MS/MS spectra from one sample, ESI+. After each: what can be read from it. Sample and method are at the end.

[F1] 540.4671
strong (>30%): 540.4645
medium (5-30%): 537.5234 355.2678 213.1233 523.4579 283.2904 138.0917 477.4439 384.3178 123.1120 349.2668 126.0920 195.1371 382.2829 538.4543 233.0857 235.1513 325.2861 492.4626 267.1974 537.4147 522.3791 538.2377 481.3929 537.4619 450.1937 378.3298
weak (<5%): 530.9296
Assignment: Precursor loses CH4S to 492.4626, C3H9N to 481.3929. RT = 8.6 min

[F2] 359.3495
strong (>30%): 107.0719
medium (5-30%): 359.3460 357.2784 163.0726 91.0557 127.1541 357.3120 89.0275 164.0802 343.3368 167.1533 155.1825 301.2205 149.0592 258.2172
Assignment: The ion is C22H47O3+. This scan alone may not settle the call. Some main peaks are unassigned, so the spectrum may be mixed. RT = 8.6 min

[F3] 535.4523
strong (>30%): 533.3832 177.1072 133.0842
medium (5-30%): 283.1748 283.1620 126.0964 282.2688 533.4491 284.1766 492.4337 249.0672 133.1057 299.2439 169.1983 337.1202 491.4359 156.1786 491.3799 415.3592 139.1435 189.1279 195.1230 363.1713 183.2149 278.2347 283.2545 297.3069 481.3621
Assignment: Tentative composition C30H63O7+. This scan alone may not settle the call. Some main peaks are unassigned, so the spectrum may be mixed. RT = 8.5 min

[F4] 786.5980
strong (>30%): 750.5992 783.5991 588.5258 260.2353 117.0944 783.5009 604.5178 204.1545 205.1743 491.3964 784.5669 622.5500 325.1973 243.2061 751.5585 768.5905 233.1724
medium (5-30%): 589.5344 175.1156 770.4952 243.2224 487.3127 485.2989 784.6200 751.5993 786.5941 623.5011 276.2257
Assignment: Precursor loses H2O to 768.5905, H2O + NH3 to 751.5585. RT = 8.5 min

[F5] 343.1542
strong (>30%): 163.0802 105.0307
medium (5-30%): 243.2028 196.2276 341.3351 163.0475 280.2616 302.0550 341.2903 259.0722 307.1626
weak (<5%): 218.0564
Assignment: Tentatively Di(propylene glycol) dibenzoate, CC(COCC(C)OC(=O)c1ccccc1)OC(=O)c1ccccc1 (C20H22O5, [M+H]+). Some main peaks are unassigned, so the spectrum may be mixed. RT = 8.7 min

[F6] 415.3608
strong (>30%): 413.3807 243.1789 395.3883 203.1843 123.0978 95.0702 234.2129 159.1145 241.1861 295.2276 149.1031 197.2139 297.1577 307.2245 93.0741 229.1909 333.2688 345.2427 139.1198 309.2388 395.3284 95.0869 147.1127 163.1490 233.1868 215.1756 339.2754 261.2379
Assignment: Tentative composition C28H47O2+. This scan alone may not settle the call. Some main peaks are unassigned, so the spectrum may be mixed. RT = 8.6 min

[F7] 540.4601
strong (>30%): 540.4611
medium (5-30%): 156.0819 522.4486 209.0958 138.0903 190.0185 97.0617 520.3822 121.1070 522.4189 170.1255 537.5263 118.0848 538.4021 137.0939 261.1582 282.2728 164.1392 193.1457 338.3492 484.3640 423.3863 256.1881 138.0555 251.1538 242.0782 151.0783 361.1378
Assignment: Precursor loses H2O to 522.4486. Fragments with one fitting formula: 118.0848 C5H12NO2+. RT = 8.5 min

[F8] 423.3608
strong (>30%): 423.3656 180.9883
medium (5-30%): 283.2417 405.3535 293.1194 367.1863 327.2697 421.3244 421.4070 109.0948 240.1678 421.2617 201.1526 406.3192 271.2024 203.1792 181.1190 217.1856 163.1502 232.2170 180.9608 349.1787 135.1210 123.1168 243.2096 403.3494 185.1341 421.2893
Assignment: Precursor loses H2O to 405.3535. Tentative composition C30H47O+. This scan alone may not settle the call. Some main peaks are unassigned, so the spectrum may be mixed. RT = 8.5 min

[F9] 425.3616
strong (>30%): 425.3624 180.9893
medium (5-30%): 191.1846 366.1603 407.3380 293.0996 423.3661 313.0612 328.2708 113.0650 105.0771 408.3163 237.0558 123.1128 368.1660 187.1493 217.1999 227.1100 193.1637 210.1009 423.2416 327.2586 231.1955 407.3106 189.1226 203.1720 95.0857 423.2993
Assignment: Tentative composition C26H49O4+. This scan alone may not settle the call. Some main peaks are unassigned, so the spectrum may be mixed. RT = 8.6 min

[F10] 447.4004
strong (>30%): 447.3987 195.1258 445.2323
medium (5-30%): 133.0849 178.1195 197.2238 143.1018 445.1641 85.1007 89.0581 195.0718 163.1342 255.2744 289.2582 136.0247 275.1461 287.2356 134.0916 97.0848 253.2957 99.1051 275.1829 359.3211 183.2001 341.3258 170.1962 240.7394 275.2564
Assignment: Fragments with one fitting formula: 89.0581 C4H9O2+, 85.1007 C6H13+. RT = 8.6 min

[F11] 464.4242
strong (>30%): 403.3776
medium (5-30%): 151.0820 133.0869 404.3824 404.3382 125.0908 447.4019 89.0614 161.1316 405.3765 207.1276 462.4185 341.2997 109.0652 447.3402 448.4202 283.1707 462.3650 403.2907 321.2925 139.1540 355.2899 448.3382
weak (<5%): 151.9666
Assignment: Precursor loses NH3 to 447.4019. C26H58NO5+; most likely C26H54O5 as [M+NH4]+. No structure assigned. This scan alone may not settle the call. RT = 8.6 min.
Structure candidates for C26H54O5 [M+NH4]+, most likely first: 2-[2-[2-(2-octadecoxyethoxy)ethoxy]ethoxy]ethanol, CCCCCCCCCCCCCCCCCCOCCOCCOCCOCCO: 40% | other: 60%

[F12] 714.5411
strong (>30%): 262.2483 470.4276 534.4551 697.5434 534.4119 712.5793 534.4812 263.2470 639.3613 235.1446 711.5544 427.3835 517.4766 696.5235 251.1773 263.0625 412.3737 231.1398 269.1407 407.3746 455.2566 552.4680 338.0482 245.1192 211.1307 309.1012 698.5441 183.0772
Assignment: Precursor loses C6H12O6 to 534.4812. Tentative composition C40H76NO9+. Likely class: Sphingolipids. This scan alone may not settle the call. RT = 8.6 min

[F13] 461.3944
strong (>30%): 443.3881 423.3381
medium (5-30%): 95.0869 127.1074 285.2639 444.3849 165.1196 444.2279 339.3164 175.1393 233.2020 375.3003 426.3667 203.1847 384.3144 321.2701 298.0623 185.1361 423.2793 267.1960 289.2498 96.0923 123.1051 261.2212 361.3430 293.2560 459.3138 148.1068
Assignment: Precursor loses H2O to 443.3881. Tentative composition C30H53O3+. Some main peaks are unassigned, so the spectrum may be mixed. RT = 8.5 min

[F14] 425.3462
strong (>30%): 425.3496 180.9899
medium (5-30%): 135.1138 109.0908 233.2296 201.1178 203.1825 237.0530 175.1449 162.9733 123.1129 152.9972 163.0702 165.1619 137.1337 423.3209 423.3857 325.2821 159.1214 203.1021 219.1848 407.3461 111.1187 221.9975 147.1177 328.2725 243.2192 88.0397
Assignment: Fragments with one fitting formula: 137.1337 C10H17+, 111.1187 C8H15+, 88.0397 C3H6NO2+. RT = 8.7 min

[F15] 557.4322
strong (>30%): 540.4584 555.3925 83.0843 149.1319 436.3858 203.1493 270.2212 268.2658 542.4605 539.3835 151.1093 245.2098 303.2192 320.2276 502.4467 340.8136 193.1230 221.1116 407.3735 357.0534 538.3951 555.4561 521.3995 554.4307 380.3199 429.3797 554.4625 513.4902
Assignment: Tentative composition C30H62NaO7+. This ion alone may not settle the call. RT = 8.6 min

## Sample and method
Source: Homo sapiens
MS platform: maXis
Material: skin swab
Extract: 80% methanol
Treatment: decomposition of donor body outdoors
Clinical group: deceased
Method: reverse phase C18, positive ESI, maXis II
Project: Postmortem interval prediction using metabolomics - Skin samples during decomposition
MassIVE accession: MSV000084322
